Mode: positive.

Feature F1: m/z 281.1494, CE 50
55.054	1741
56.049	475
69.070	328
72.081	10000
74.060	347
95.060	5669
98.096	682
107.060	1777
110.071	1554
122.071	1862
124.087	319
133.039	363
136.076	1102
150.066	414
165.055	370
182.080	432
[M+H]+ of C14H20N2O4; probably Val-Tyr, CC(C)C(N)C(=O)NC(Cc1ccc(O)cc1)C(=O)O or a near isomer. Likely class: Carboxylic acids and derivatives. (p = 0.78). Retention time: 7.1 min.
Ranked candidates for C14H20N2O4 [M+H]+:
  Val-Tyr, CC(C)C(N)C(=O)NC(Cc1ccc(O)cc1)C(=O)O, p=42%
  other, p=58%
Peaks:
  136.076 = C8H10NO+ (C6H11NO3 lost)
  107.060 = C6H7N2+ (C8H14O4 lost)
  98.096 = C6H12N+ (C8H9NO4 lost)
  95.060 = C5H7N2+ (C9H14O4 lost)
  72.081 = C4H10N+
  56.049 = C3H6N+
  55.054 = C4H7+

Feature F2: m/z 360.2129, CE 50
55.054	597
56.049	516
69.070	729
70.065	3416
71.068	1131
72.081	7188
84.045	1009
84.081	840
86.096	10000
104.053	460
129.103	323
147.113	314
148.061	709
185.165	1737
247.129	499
Tentatively Ile-Val-Glu, CCC(C)C(N)C(=O)NC(C(=O)NC(CCC(=O)O)C(=O)O)C(C)C or a related isomer (C16H29N3O6, [M+H]+). Likely class: Polypeptides. (p = 0.52). Retention time: 7.1 min.
Ranked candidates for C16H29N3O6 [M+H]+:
  Ile-Val-Glu, CCC(C)C(N)C(=O)NC(C(=O)NC(CCC(=O)O)C(=O)O)C(C)C, p=41%
  Leu-Val-Glu, CC(C)CC(N)C(=O)NC(C(=O)NC(CCC(=O)O)C(=O)O)C(C)C, p=6%
  Val-Ile-Glu, CCC(C)C(NC(=O)C(N)C(C)C)C(=O)NC(CCC(=O)O)C(=O)O, p=4%
  other, p=49%
Peaks:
  247.129 = C10H19N2O5+ (C6H11NO lost)
  185.165 = C10H21N2O+ (C6H9NO5 lost)
  148.061 = C5H10NO4+
  86.096 = C5H12N+
  84.081 = C5H10N+
  84.045 = C4H6NO+
  72.081 = C4H10N+
  70.065 = C4H8N+
  69.070 = C5H9+
  56.049 = C3H6N+
  55.054 = C4H7+

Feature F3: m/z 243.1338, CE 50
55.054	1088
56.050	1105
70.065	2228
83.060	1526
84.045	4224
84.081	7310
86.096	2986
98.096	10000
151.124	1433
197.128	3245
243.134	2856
Composition C11H19N2O4+; not identified further. This scan alone may not settle the call. (p = 0.97). Retention time: 7.0 min.
Peaks:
  243.134 = C11H19N2O4+ (precursor)
  197.128 = C10H17N2O2+ (CH2O2 lost)
  98.096 = C6H12N+ (C5H7NO4 lost)
  86.096 = C5H12N+ (C6H7NO4 lost)
  84.081 = C5H10N+ (C6H9NO4 lost)
  84.045 = C4H6NO+ (C7H13NO3 lost)
  83.060 = C4H7N2+ (C7H12O4 lost)
  70.065 = C4H8N+ (C7H11NO4 lost)
  56.050 = C3H6N+ (C8H13NO4 lost)
  55.054 = C4H7+ (C7H12N2O4 lost)

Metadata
Acquired on: Thermo Orbitrap Exploris 240
Sample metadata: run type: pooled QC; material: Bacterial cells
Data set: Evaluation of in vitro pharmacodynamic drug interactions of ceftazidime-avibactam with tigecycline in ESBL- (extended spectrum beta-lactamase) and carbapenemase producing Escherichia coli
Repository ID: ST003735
